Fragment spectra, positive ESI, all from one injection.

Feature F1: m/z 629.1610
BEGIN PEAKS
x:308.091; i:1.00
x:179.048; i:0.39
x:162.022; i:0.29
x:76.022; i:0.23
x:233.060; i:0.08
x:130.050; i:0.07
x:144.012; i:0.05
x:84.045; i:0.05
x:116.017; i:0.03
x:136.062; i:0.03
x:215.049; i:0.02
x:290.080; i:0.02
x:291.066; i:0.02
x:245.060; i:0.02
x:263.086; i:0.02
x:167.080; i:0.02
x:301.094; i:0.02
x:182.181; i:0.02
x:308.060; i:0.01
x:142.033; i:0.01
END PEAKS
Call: By mass alone: 130.050 C5H8NO3+, 84.045 C4H6NO+. Eluted at 87 s.

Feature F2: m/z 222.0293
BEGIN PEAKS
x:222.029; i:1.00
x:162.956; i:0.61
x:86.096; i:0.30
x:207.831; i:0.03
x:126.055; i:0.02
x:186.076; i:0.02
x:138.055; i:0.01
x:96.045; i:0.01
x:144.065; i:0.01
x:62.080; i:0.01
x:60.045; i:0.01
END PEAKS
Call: Likely Phosphocholine, C[N+](C)(C)CCOP(=O)([O-])O (C5H14NO4P, [M+K]+). A better scan would help confirm this. Eluted at 67 s.
Assigned peaks: 222.029 = C5H14KNO4P+ precursor | 162.956 = C2H5KO4P+ (C3H9N lost) | 86.096 = C5H12N+
Chance of each structure for C5H14NO4P [M+K]+: Phosphocholine, C[N+](C)(C)CCOP(=O)([O-])O, p=0.86 | not listed, p=0.14

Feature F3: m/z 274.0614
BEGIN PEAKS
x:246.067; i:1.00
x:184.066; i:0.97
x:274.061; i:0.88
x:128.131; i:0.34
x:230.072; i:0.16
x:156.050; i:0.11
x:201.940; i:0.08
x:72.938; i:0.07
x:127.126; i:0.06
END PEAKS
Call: Neutral losses: CO to 246.067, CO2 to 230.072. Eluted at 142 s.

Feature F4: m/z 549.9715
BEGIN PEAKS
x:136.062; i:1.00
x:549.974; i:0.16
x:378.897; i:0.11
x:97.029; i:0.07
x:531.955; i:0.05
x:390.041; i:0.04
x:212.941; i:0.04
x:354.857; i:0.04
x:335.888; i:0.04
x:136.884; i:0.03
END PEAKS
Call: By mass alone: 136.062 C5H6N5+, 97.029 C5H5O2+. Possible markers: 136.062 (protonated adenine). Eluted at 83 s.

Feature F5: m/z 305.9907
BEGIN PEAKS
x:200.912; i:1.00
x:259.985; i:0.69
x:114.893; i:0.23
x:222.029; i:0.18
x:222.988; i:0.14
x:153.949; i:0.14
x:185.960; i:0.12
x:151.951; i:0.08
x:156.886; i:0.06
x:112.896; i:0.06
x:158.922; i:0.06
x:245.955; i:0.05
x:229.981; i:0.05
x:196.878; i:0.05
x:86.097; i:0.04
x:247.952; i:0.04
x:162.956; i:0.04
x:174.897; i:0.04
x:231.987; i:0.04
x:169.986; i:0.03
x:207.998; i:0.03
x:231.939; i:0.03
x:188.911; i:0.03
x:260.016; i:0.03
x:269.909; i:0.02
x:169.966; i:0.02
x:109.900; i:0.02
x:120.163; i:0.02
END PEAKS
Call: Likely inorganic or metal-containing ion. Eluted at 63 s.

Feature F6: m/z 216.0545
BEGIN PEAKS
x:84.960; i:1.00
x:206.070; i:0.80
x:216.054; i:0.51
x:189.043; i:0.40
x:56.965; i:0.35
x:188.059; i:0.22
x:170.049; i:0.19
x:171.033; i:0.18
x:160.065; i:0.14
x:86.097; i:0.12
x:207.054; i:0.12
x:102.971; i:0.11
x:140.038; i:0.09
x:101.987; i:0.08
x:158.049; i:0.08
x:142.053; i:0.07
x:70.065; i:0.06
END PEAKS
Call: Reads as calcium adduct ion (CaC7H14NO4+). Eluted at 103 s.

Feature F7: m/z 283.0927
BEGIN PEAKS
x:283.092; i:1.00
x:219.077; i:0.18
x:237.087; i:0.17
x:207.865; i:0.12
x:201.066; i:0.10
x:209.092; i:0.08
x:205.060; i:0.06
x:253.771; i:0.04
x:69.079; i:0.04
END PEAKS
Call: C12H15N2O6+; most likely C12H14N2O6 as [M+H]+. No structure assigned. Eluted at 94 s.
Assigned peaks: 283.092 = C12H15N2O6+ precursor | 237.087 = C11H13N2O4+ (CH2O2 lost) | 219.077 = C11H11N2O3+ (CH2O2 + H2O lost) | 209.092 = C10H13N2O3+ (C2H2O3 lost) | 205.060 = C10H9N2O3+ (C2H6O3 lost) | 201.066 = C11H9N2O2+ (CH6O4 lost)

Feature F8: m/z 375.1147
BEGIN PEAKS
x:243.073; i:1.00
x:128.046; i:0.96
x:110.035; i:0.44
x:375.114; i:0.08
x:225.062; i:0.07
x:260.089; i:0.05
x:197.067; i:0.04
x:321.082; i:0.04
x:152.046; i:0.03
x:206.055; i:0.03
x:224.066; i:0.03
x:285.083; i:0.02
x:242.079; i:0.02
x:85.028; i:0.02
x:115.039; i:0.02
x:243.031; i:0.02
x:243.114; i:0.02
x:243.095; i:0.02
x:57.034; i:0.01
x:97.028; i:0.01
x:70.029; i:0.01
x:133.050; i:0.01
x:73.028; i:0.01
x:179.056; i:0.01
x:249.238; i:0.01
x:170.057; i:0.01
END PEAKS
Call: Likely Nc1c(C(=O)NC(CC(=O)O)C(=O)O)ncn1C1OC(CO)C(O)C1O (C13H18N4O9, [M+H]+). Class: Purine nucleosides. Eluted at 90 s.
Assigned peaks: 375.114 = C13H19N4O9+ precursor | 260.089 = C9H14N3O6+ | 243.073 = C8H11N4O5+ (*n1cnc(C(=O)NC(CC(=O)O)C(=O)O)c1N) | 225.062 = C8H9N4O4+ | 197.067 = C7H9N4O3+ | 128.046 = C4H6N3O2+ | 110.035 = C4H4N3O+
Chance of each structure for C13H18N4O9 [M+H]+: Nc1c(C(=O)NC(CC(=O)O)C(=O)O)ncn1C1OC(CO)C(O)C1O, p=0.74 | not listed, p=0.26

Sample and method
Acquired on: Q Exactive HF
Preparation in this study: Untargeted LC-MS on Q Exactive HF with data-dependent acquisition, reversed-phase and HILIC, positive mode.
Method: reversed-phase LC, positive mode, DDA
Run type: pooled QC
Dataset: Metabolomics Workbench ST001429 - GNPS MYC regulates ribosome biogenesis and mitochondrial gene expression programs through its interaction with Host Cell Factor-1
